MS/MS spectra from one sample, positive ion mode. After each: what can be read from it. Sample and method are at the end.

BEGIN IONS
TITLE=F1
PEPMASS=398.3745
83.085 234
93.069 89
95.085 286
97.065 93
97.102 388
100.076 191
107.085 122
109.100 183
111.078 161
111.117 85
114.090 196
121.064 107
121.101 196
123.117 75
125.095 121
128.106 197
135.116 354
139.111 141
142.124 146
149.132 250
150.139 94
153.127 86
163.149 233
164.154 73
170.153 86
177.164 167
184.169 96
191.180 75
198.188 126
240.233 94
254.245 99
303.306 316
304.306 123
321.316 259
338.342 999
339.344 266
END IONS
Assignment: Small ions: 153.127 C10H17O+, 149.132 C11H17+, 123.117 C9H15+, 111.117 C8H15+, 100.076 C5H10NO+, 97.102 C7H13+, 97.065 C6H9O+, 95.085 C7H11+, 93.069 C7H9+, 83.085 C6H11+. No formula scored well. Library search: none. It comes off at 548 s.

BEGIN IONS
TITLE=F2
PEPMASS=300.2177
85.028 999 C4H5O2+
86.033 89
93.070 57 C7H9+
99.044 447 C5H7O2+
100.046 39
121.101 79 C9H13+
123.041 52
126.092 39
129.076 40
139.112 99 C9H15O+
144.102 178 C7H14NO2+
145.104 58
151.107 36
152.070 46 C8H10NO2+
157.050 128 C7H9O4+
157.123 108 C9H17O2+
159.115 87
213.138 37
241.145 242
272.149 45
285.161 62
300.217 179 precursor
END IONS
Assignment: Tentatively the lipid CAR 9:1 (C16H29NO4, [M+H]+). It comes off at 248 s.

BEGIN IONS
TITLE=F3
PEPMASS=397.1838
121.063 672 C6H10NaO+
121.100 380 C9H13+
123.040 737
135.116 296 C10H15+
181.082 999
183.064 308 C7H12NaO4+
209.076 748
223.094 308 C10H16NaO4+
233.221 300
237.111 361 C11H18NaO4+
239.126 289 C11H20NaO4+
267.120 395 C12H20NaO5+
397.186 520 precursor
END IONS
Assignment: Ion formula probably C18H30NaO8+. The call may need more than this one scan. It comes off at 612 s.

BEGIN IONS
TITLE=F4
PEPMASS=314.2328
85.029 999 C4H5O2+
95.051 50
119.085 60 C9H11+
133.102 78
144.100 175
149.059 62 C9H9O2+
152.974 59
153.128 109
159.019 69
179.073 141
181.088 72
253.146 43
255.156 145
314.233 158 precursor
END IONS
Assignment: Composition C17H32NO4+; not identified further. Class: Fatty Acyls. This scan alone may not settle the call. It comes off at 269 s.

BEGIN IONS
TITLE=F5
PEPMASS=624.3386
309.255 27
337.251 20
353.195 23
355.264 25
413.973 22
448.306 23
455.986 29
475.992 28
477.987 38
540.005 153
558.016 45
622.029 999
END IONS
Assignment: Ion formula probably C32H50NO11+. This scan alone may not settle the call. Much of the strong signal is not assigned to this ion. It comes off at 271 s.

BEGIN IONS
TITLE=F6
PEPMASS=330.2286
67.055 63 C5H7+
85.029 108 C4H5O2+
95.086 33
109.101 999 C8H13+
110.105 56
125.096 73 C8H13O+
127.111 174 C8H15O+
141.125 36
143.084 43
144.103 45 C7H14NO2+
145.103 42
149.094 52
177.094 42
197.955 61
223.971 66
271.159 41
284.115 34
330.227 343 precursor
END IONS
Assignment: Composition C17H32NO5+; not identified further. This scan alone may not settle the call. It comes off at 226 s.

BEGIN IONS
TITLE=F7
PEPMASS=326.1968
85.029 691 C4H5O2+
86.032 57
91.057 27
95.086 26
107.084 33
109.044 187
119.083 29
131.084 28
144.100 70
145.104 35
149.093 29
151.075 26
163.076 27
165.092 924 C10H13O2+
166.066 45 C12H8N+
166.094 133
183.102 999 C10H15O3+
184.105 137
234.073 51
247.077 56
262.103 125
263.104 33
267.123 166 C14H19O5+ (C3H9N lost)
END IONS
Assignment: Ion formula probably C17H28NO5+. The call may need more than this one scan. It comes off at 254 s.

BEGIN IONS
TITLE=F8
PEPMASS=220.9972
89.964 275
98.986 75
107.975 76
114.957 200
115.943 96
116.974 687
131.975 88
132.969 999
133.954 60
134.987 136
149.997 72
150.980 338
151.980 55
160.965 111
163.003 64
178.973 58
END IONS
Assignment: Reads as inorganic or metal-containing ion. It comes off at 737 s.

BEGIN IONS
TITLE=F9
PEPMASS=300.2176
85.029 999 C4H5O2+
86.030 51
99.045 235
105.072 59
107.085 52 C8H11+
117.070 73 C9H9+
119.085 80 C9H11+
121.102 120 C9H13+
135.081 128 C9H11O+
139.113 151 C9H15O+
144.100 94
157.121 194
165.093 80
175.111 51
207.104 66
241.144 221 C13H21O4+ (C3H9N lost)
242.143 55
300.215 90 precursor
END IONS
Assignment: Composition C16H30NO4+; not identified further. This scan alone may not settle the call. It comes off at 250 s.

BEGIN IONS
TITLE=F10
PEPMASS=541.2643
109.045 60
137.060 106 C8H9O2+
141.018 89 C6H5O4+
149.132 121 C11H17+
150.134 41
187.115 74
213.165 42
225.162 78
226.168 57
227.143 59 C16H19O+
243.170 98
251.180 53 C19H23+
253.195 165 C19H25+
262.098 40
265.139 51
269.186 123
271.176 44
271.204 409
281.189 48
283.207 59
287.201 82 C19H27O2+
289.218 87
293.193 112
299.202 108
300.198 48
311.154 269
311.199 290
312.160 133
312.203 69
317.209 82
329.210 999 C21H29O3+
330.216 241
333.236 40
347.221 669 C21H31O4+
348.226 228
349.228 50
END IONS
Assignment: Likely formula C27H40O11 ([M+H]+, ion C27H41O11+). Class: Steroids and steroid derivatives. This scan alone may not settle the call. It comes off at 244 s.
Possible structures for C27H40O11 [M+H]+ (probability): 12% CC12CCC(OC3OC(C(=O)O)C(O)C(O)C3O)CC1CCC1C2C(=O)CC2(C)C1CCC2(O)C(=O)CO; 9% CC12CCC(O)CC1CCC1C2C(=O)CC2(C)C1CCC2(O)C(=O)COC1OC(C(=O)O)C(O)C(O)C1O; 7% Tetrahydroaldosterone-3-glucuronide, CC12CCC(OC3OC(C(=O)O)C(O)C(O)C3O)CC1CCC1C2C2CC3(C(O)O2)C(C(=O)CO)CCC13; 72% something else

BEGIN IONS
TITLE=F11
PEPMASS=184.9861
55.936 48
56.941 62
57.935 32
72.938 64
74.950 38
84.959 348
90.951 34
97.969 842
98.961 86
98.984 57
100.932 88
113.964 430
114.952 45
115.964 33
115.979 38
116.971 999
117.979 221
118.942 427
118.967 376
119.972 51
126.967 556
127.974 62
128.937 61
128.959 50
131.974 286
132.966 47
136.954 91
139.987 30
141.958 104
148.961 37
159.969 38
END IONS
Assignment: Reads as inorganic or metal-containing ion. It comes off at 734 s.

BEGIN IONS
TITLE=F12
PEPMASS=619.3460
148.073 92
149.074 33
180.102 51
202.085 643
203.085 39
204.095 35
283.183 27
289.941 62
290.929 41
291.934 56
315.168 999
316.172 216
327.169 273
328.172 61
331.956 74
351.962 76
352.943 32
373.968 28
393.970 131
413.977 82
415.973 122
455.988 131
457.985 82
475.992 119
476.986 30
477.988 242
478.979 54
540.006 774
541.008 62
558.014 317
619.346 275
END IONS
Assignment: Ion formula probably C33H48N4NaO6+. Another ion of the same compound would help confirm this. It comes off at 321 s.

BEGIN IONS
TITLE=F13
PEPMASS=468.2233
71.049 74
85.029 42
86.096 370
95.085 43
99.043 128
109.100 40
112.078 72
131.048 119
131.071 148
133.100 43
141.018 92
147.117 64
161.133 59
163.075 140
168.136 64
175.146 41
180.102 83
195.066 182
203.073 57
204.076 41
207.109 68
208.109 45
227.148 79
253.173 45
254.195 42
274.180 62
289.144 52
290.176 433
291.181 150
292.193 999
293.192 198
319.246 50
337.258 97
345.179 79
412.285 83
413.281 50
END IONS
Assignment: Ion formula probably C23H34NO9+. It comes off at 237 s.

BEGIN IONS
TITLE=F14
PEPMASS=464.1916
85.028 22
86.096 294 C5H12N+
101.025 31
113.023 49 C5H5O3+
131.049 24
137.058 46
141.018 48 C6H5O4+
147.083 24
163.076 66 C10H11O2+
168.138 104 C10H18NO+
203.070 122 C12H11O3+
207.102 128 C12H15O3+
274.181 52
288.158 79
289.165 29
290.176 81 C17H24NO3+
292.190 999 C17H26NO3+
293.195 21
END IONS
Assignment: Likely formula C23H29NO9 ([M+H]+, ion C23H30NO9+). Class: Organooxygen compounds. This scan alone may not settle the call. It comes off at 235 s.
Possible structures for C23H29NO9 [M+H]+ (probability): 19% COc1cc(C=CC=CC(=O)N2CCCCC2)ccc1OC1OC(C(=O)O)C(O)C(O)C1O (in silico); 3% COc1ccc(C=CC=CC(=O)N2CCCCC2)cc1OC1OC(C(=O)O)C(O)C(O)C1O (in silico); 78% something else

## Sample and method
Sample origin: Homo sapiens
Instrument: maXis
Treatment: storage in freezer for 1 month
Material: urine
Project: Urine Storage Study 5.16.22
Tags: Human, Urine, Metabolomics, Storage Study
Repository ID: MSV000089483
